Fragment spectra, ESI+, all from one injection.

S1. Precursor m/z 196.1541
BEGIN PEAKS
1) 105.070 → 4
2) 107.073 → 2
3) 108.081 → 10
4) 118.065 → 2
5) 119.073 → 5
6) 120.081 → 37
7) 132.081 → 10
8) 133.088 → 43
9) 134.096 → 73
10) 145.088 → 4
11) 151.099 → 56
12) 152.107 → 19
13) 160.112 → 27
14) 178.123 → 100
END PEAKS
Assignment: Best ion formula, uncertain: C8H22NO4+. Another ion of the same compound would help confirm this. RT 1.3 min.

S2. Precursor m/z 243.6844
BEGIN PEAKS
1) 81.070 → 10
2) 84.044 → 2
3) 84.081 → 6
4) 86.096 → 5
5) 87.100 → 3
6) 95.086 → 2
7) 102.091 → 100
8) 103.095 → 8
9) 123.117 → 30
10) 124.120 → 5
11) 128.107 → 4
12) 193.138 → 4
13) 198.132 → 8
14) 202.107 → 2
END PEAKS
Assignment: No formula scored well. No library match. RT 1.3 min.

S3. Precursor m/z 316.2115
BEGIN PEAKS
1) 81.070 → 2
2) 84.081 → 4 "C5H10N+"
3) 85.065 → 5 "C5H9O+"
4) 87.044 → 7 "C4H7O2+"
5) 99.044 → 4 "C5H7O2+"
6) 102.091 → 5 "C5H12NO+"
7) 115.039 → 5 "C5H7O3+"
8) 116.107 → 3
9) 123.117 → 4 "C9H15+"
10) 144.065 → 2
11) 159.065 → 23 "C7H11O4+"
12) 176.092 → 21 "C7H14NO4+"
13) 184.169 → 2
14) 216.123 → 87 "C10H18NO4+"
15) 260.149 → 2
16) 316.212 → 100 "precursor"
END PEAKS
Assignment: Tentatively COC(=O)CCC(=O)OCCN1C(C)(C)CC(O)CC1(C)C (C16H29NO5, [M+H]+). RT 1.3 min.
Possible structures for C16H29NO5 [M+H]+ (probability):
- COC(=O)CCC(=O)OCCN1C(C)(C)CC(O)CC1(C)C, p=66%
- C=C(CC(=O)OC)OOCCN1C(C)(C)CC(O)CC1(C)C, p=6%
- COC(=O)CCC(=O)OCCN1C(C)(C)CCC(O)C1(C)C, p=3%
- none of these, p=25%

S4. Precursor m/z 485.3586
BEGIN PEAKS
1) 81.070 → 3
2) 84.081 → 6 "C5H10N+ tetrahydropyridinium (piperidine type)"
3) 102.091 → 100 "C5H12NO+"
4) 123.117 → 9 "C9H15+"
5) 128.107 → 6 "C7H14NO+"
6) 184.170 → 8 "C11H22NO+ (piece *C1CC(C)(C)N(CCO)C(C)(C)C1)"
7) 302.196 → 15 "C15H28NO5+ (piece *OC(=O)CCC(=O)OC1CC(C)(C)N(CCO)C(C)(C)C1)"
8) 485.358 → 89 "precursor"
END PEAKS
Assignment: Likely CC1(C)CC(OC(=O)CCC(=O)OC2CC(C)(C)N(CCO)C(C)(C)C2)CC(C)(C)N1CCO (C26H48N2O6, [M+H]+). Class: Piperidines. RT 1.4 min.
Possible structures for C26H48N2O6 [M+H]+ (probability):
- CC1(C)CC(OC(=O)CCC(=O)OC2CC(C)(C)N(CCO)C(C)(C)C2)CC(C)(C)N1CCO, p=72%
- CCON1C(C)(C)CC(OC(=O)CCC(=O)OC2CC(C)(C)N(OCC)C(C)(C)C2)CC1(C)C, p=4%
- none of these, p=24%

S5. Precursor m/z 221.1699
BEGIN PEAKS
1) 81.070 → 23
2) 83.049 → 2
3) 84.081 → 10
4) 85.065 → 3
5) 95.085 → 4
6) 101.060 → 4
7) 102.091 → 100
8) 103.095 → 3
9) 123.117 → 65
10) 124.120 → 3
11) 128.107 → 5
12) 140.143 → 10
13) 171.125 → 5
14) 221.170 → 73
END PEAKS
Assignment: Small ions: 102.091 C5H12NO+. No formula scored well. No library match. RT 1.5 min.

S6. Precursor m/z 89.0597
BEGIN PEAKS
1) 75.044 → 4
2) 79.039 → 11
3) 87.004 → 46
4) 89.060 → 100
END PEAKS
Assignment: Best ion formula, uncertain: C4H9O2+. Possibly formed in the source. RT 1.5 min.

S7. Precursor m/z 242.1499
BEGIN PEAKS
1) 84.044 → 30 "C4H6NO+"
2) 86.096 → 67 "C5H12N+"
3) 113.071 → 2
4) 129.066 → 11 "C5H9N2O2+"
5) 131.118 → 3
6) 141.066 → 10 "C6H9N2O2+"
7) 197.128 → 100 "C10H17N2O2+ loss of CH3NO"
8) 225.123 → 13 "C11H17N2O3+ loss of NH3"
END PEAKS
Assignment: Tentatively CC(C)CC1NC(=O)C(CCC(N)=O)NC1=O or a related isomer (C11H19N3O3, [M+H]+). Class: Carboxylic acids and derivatives. RT 1.5 min.
Possible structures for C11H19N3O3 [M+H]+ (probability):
- CC(C)CC1NC(=O)C(CCC(N)=O)NC1=O, p=63%
- 3-(5-butan-2-yl-3,6-dioxopiperazin-2-yl)propanamide, CCC(C)C1NC(=O)C(CCC(N)=O)NC1=O (in silico), p=3%
- none of these, p=34%

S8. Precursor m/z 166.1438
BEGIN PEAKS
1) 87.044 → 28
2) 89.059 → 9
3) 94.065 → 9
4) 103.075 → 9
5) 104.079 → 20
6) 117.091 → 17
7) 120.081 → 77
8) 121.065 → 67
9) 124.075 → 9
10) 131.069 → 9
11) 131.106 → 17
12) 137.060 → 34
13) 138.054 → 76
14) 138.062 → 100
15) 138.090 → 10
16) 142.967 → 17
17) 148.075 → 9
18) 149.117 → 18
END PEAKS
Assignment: Composition C7H20NO3+; not identified further. This scan alone may not settle the call. Some main peaks are unassigned, so the spectrum may be mixed. RT 1.5 min.

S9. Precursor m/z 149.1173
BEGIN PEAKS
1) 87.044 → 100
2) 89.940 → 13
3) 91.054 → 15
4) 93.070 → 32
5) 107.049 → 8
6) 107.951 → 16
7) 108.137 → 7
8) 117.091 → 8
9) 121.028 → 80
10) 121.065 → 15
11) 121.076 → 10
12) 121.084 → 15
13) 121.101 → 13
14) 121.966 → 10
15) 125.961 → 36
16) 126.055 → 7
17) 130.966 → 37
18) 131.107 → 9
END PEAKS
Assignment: Composition C7H17O3+; not identified further. This scan alone may not settle the call. RT 1.6 min.

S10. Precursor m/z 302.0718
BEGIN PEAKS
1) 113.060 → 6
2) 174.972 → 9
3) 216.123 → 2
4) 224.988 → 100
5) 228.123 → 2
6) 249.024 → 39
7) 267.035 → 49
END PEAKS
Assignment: Mass differences fit H2O + NH3 to 267.035. Candidate ion formulas, none certain: C12H17ClN3O2S+ (91% of fragment height); C9H20NO6S2+ (91% of fragment height). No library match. RT 1.6 min.

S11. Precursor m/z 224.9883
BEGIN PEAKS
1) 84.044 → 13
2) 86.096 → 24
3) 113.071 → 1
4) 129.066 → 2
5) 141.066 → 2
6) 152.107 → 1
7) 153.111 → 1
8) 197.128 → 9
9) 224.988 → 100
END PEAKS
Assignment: No formula scored well. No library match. RT 1.6 min.

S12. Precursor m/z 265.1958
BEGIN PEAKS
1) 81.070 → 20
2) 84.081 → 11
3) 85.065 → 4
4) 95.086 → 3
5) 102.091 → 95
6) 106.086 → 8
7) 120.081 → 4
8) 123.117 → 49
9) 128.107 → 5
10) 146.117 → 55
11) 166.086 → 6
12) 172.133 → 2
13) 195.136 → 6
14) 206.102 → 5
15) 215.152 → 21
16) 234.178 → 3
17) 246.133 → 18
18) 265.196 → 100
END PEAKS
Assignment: Small ions: 146.117 C7H16NO2+, 106.086 C4H12NO2+, 102.091 C5H12NO+, 81.070 C6H9+. No formula scored well. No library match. RT 1.6 min.

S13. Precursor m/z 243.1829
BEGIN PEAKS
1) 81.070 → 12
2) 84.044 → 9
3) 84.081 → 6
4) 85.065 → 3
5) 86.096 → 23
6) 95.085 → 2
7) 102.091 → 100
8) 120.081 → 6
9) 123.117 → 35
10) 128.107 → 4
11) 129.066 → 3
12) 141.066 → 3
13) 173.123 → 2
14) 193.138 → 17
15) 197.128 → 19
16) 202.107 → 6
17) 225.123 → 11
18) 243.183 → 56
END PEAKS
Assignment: Small ions: 123.117 C9H15+, 120.081 C8H10N+, 102.091 C5H12NO+, 86.096 C5H12N+, 84.081 C5H10N+, 84.044 C4H6NO+, 81.070 C6H9+. No formula scored well. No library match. RT 1.7 min.

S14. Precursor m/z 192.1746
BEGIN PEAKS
1) 86.096 → 7 "C5H12N+"
2) 91.054 → 73 "C7H7+"
3) 100.112 → 35 "C6H14N+ loss of C7H8"
4) 101.120 → 1
5) 164.071 → 20
6) 192.175 → 100 "precursor"
END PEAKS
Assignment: Tentatively Benzyl-triethylammonium, CC[N+](CC)(CC)Cc1ccccc1 or a related isomer (C13H22N, [M]+). Class: Benzene and substituted derivatives. RT 1.7 min.
Possible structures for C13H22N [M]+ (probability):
- Benzyl-triethylammonium, CC[N+](CC)(CC)Cc1ccccc1, p=47%
- none of these, p=53%

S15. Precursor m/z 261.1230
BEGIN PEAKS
1) 75.044 → 11 "C3H7O2+"
2) 86.060 → 41 "C4H8NO+"
3) 89.060 → 5
4) 101.060 → 21 "C5H9O2+"
5) 113.060 → 6 "C6H9O2+"
6) 119.070 → 20 "C5H11O3+"
7) 120.081 → 100 "C8H10N+"
8) 160.112 → 3
9) 170.069 → 3
10) 170.096 → 7 "C12H12N+ loss of C2H5NO3"
11) 187.123 → 20 "C12H15N2+ loss of C2H2O3"
12) 215.118 → 28 "C13H15N2O+ loss of CH2O2"
13) 233.128 → 13 "C13H17N2O2+ loss of CO"
14) 243.112 → 4 "C14H15N2O2+ loss of H2O"
15) 261.123 → 75 "precursor"
END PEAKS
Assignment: Likely cyclo(-L-Phe-D-6-Hyp), O=C1C(Cc2ccccc2)N=C(O)C2(O)CCCN12 or a close isomer (C14H16N2O3, [M+H]+). Class: Carboxylic acids and derivatives. RT 1.8 min.
Possible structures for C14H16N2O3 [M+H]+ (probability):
- cyclo(Phe-4-Hyp), O=C1C(Cc2ccccc2)N=C(O)C2CC(O)CN12, p=30%
- cyclo(-L-Phe-D-6-Hyp), O=C1C(Cc2ccccc2)N=C(O)C2(O)CCCN12, p=22%
- O=C1NC(Cc2ccccc2)C(=O)N2CCC(O)C12, p=8%
- 3S-hydroxylcyclo(S-Pro-S-Phe), O=C1NC(Cc2ccccc2)C(=O)N2C(O)CCC12, p=6%
- none of these, p=34%

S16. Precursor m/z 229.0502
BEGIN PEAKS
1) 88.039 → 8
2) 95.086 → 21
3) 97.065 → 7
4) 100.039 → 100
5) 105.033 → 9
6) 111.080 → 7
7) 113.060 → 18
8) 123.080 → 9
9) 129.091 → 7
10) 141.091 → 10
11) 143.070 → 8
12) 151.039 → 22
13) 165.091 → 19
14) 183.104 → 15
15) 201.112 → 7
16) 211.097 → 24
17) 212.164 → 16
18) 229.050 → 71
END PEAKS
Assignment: Small ions: 100.039 C4H6NO2+, 88.039 C3H6NO2+. No formula scored well. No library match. RT 1.8 min.

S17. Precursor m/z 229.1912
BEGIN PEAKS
1) 88.039 → 3 "C3H6NO2+"
2) 95.086 → 16 "C7H11+"
3) 97.065 → 5 "C6H9O+"
4) 100.039 → 48 "C4H6NO2+"
5) 113.060 → 5 "C6H9O2+"
6) 114.055 → 5 "C5H8NO2+"
7) 123.080 → 6 "C8H11O+"
8) 137.096 → 3 "C9H13O+ loss of C3H12N2O"
9) 141.055 → 5
10) 141.091 → 3 "C8H13O2+ loss of C4H12N2"
11) 142.086 → 3 "C7H12NO2+ loss of C5H13N"
12) 151.039 → 6
13) 156.102 → 5 "C8H14NO2+ loss of C4H11N"
14) 165.091 → 5
15) 183.102 → 11
16) 211.097 → 9
17) 212.165 → 5 "C12H22NO2+ loss of NH3"
18) 229.191 → 100 "precursor"
END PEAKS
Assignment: Best ion formula, uncertain: C12H25N2O2+. RT 1.8 min.

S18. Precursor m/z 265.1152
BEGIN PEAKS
1) 81.070 → 8 "C6H9+"
2) 84.081 → 7 "C5H10N+"
3) 86.097 → 8 "C5H12N+"
4) 87.044 → 5 "C4H7O2+"
5) 89.060 → 7 "C4H9O2+"
6) 102.091 → 35 "C5H12NO+"
7) 112.076 → 79 "C6H10NO+"
8) 113.060 → 6 "C6H9O2+"
9) 123.117 → 19 "C9H15+"
10) 130.086 → 88 "C6H12NO2+"
11) 135.055 → 12 "C7H7N2O+"
12) 144.081 → 5 "C10H10N+"
13) 146.118 → 15 "C7H16NO2+"
14) 152.032 → 68 "C5H7NNaO3+"
15) 159.065 → 11 "C7H11O4+"
16) 179.064 → 43
17) 191.064 → 23
18) 247.090 → 100
END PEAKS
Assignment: Best ion formula, uncertain: C11H18N2NaO4+. This scan alone may not settle the call. RT 1.8 min.
Possible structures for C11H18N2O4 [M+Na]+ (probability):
- Pyroglutamylleucine, CC(C)CC(NC(=O)C1CCC(=O)N1)C(=O)O, p=10%
- none of these, p=90%

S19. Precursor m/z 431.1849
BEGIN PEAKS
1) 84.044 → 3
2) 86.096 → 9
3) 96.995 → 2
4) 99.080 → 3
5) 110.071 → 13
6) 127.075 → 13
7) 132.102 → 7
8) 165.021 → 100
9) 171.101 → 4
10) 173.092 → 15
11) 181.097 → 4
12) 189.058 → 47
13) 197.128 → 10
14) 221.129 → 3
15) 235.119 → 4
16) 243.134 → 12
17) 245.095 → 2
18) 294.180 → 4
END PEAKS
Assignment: Small ions: 173.092 C7H13N2O3+, 132.102 C6H14NO2+, 127.075 C7H11O2+, 110.071 C5H8N3+, 86.096 C5H12N+. No formula scored well. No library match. RT 1.8 min.

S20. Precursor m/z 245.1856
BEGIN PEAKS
1) 84.045 → 23 "C4H6NO+"
2) 85.048 → 9
3) 86.048 → 5
4) 86.096 → 100 "C5H12N+"
5) 87.100 → 14
6) 88.103 → 5
7) 129.066 → 2
8) 132.102 → 20 "C6H14NO2+"
9) 133.105 → 11
10) 134.107 → 14
11) 140.143 → 7 "C9H18N+"
12) 143.071 → 2
13) 197.128 → 11 "C10H17N2O2+ loss of C2H8O"
14) 198.132 → 3
15) 199.134 → 24
16) 245.187 → 6 "precursor"
END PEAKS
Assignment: Likely Leucylleucine, CC(C)CC(N)C(=O)NC(CC(C)C)C(=O)O or a close isomer (C12H24N2O3, [M+H]+). Class: Carboxylic acids and derivatives. RT 1.9 min.
Possible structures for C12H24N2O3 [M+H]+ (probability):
- Leucylleucine, CC(C)CC(N)C(=O)NC(CC(C)C)C(=O)O, p=23%
- H-Leu-Ile-OH, CCC(C)C(NC(=O)C(N)CC(C)C)C(=O)O, p=11%
- H-Ile-Leu-OH, CCC(C)C(N)C(=O)NC(CC(C)C)C(=O)O, p=6%
- Isoleucylisoleucine, CCC(C)C(N)C(=O)NC(C(=O)O)C(C)CC, p=3%
- none of these, p=57%

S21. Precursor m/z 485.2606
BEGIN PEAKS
1) 84.044 → 22 "C4H6NO+"
2) 86.096 → 40 "C5H12N+"
3) 129.066 → 6 "C5H9N2O2+"
4) 132.102 → 55 "C6H14NO2+"
5) 141.066 → 6 "C6H9N2O2+"
6) 197.128 → 78 "C10H17N2O2+"
7) 225.123 → 9 "C11H17N2O3+"
8) 243.134 → 100 "C11H19N2O4+"
END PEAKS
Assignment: Best ion formula, uncertain: C22H37N4O8+. Class: Carboxylic acids and derivatives. RT 1.9 min.

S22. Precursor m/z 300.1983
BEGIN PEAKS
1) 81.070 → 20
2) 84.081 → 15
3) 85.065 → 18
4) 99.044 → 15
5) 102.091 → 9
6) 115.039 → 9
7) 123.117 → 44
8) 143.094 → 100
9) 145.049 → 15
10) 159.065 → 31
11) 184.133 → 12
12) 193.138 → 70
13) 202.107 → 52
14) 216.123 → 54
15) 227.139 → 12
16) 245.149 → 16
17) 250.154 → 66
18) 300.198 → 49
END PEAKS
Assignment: Small ions: 123.117 C9H15+, 102.091 C5H12NO+, 99.044 C5H7O2+, 85.065 C5H9O+, 84.081 C5H10N+, 81.070 C6H9+. No formula scored well. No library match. RT 1.9 min.

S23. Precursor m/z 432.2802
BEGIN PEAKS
1) 86.096 → 5
2) 87.044 → 5 "C4H7O2+"
3) 89.060 → 100 "C4H9O2+ (piece *CCOCCO)"
4) 102.091 → 4
5) 107.070 → 2
6) 118.069 → 2
7) 131.070 → 2
8) 133.086 → 73 "C6H13O3+ (piece *CCOCCOCCO)"
9) 177.112 → 20 "C8H17O4+ (piece *CCOCCOCCOCCO)"
10) 221.138 → 3
11) 327.202 → 2
12) 392.760 → 5
13) 415.253 → 20 "C18H39O10+ loss of NH3"
END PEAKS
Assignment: Likely Nonaethylene glycol, OCCOCCOCCOCCOCCOCCOCCOCCOCCO (C18H38O10, [M+NH4]+). Class: Organooxygen compounds. RT 2.0 min.
Possible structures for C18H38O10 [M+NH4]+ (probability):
- Nonaethylene glycol, OCCOCCOCCOCCOCCOCCOCCOCCOCCO, p=88%
- none of these, p=12%

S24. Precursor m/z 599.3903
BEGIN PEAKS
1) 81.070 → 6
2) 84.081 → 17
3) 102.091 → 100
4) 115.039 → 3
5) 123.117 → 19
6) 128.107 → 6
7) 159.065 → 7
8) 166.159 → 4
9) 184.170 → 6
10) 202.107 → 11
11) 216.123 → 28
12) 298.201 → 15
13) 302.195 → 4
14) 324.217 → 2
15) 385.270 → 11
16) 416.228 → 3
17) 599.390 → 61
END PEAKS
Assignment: Small ions: 159.065 C7H11O4+, 128.107 C7H14NO+, 123.117 C9H15+, 102.091 C5H12NO+, 84.081 C5H10N+, 81.070 C6H9+. Candidate ion formulas, none certain: C31H55N2O9+ (100% of fragment height). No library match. RT 2.1 min.

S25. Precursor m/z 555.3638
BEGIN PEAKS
1) 81.070 → 6 "C6H9+"
2) 84.081 → 52 "C5H10N+"
3) 86.060 → 3 "C4H8NO+"
4) 86.097 → 4 "C5H12N+"
5) 110.096 → 4 "C7H12N+"
6) 115.039 → 4 "C5H7O3+"
7) 123.117 → 26 "C9H15+"
8) 140.143 → 27 "C9H18N+"
9) 147.044 → 3 "C9H7O2+"
10) 159.065 → 7 "C7H11O4+"
11) 166.159 → 20 "C11H20N+"
12) 202.107 → 6 "C9H16NO4+"
13) 216.123 → 29 "C10H18NO4+"
14) 242.137 → 3
15) 298.201 → 54 "C16H28NO4+"
16) 341.243 → 13 "C18H33N2O4+"
17) 423.322 → 28 "C24H43N2O4+"
18) 555.364 → 100 "precursor"
END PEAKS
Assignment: Best ion formula, uncertain: C29H51N2O8+. RT 2.1 min.

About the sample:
Species: Homo sapiens
MS platform: Q Exactive
Preparation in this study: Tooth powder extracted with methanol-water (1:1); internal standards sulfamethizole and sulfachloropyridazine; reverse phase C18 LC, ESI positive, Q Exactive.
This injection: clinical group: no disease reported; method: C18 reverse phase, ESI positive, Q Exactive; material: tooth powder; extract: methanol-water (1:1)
Dataset: phase2 1000 teeth
MassIVE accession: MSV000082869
